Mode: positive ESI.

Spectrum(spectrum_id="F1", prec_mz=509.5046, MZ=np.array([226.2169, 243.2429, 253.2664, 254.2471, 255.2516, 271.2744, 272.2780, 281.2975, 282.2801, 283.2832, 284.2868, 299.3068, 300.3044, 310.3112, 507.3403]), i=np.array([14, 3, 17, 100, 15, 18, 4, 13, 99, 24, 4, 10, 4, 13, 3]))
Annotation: [M+H]+ of C32H64N2O2; a weak lead is N-[2-(tetradecanoylamino)ethyl]hexadecanamide, CCCCCCCCCCCCCCCC(=O)NCCNC(=O)CCCCCCCCCCCCC or something close to it. Confidence 0.50. Observed at 669 s.
Candidates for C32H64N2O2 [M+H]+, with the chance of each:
N-[2-(tetradecanoylamino)ethyl]hexadecanamide, CCCCCCCCCCCCCCCC(=O)NCCNC(=O)CCCCCCCCCCCCC, p=0.50
something else, p=0.50

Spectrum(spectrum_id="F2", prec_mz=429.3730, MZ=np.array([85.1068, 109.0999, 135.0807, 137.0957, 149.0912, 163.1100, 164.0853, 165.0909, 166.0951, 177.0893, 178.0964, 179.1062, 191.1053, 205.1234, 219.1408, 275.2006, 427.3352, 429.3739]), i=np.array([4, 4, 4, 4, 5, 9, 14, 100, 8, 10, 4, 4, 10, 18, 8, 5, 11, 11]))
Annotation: Tentative composition C29H49O2+. This scan alone may not settle the call. Confidence 0.86. Observed at 679 s.

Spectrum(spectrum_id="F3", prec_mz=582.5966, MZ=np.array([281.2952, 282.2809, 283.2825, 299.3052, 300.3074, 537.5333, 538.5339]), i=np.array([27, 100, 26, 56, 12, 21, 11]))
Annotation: Tentative composition C36H76N3O2+. Observed at 718 s.

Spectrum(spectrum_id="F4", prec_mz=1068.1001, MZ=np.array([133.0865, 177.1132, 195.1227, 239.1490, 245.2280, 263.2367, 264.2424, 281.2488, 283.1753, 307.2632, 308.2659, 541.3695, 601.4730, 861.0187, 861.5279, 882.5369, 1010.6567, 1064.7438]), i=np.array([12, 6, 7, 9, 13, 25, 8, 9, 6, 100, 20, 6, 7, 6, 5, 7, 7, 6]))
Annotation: By mass alone: 133.0865 C6H13O3+. Observed at 784 s.

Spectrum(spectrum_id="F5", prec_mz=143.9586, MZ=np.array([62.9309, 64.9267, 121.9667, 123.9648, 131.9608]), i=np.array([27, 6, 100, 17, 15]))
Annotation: Likely inorganic or metal-containing ion. Confidence 0.80. Observed at 786 s.

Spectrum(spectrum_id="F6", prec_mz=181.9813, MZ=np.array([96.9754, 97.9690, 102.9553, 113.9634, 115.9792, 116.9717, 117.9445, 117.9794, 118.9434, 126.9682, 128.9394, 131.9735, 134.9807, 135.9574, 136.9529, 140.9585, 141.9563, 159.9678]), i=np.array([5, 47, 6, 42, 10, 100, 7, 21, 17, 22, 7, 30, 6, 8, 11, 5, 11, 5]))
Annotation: Likely inorganic or metal-containing ion. Confidence 0.80. Observed at 795 s.

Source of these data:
Acquired on: maXis
Sample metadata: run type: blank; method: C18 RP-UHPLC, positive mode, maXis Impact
Data set: GFOP - Food - Plate15 grain
MassIVE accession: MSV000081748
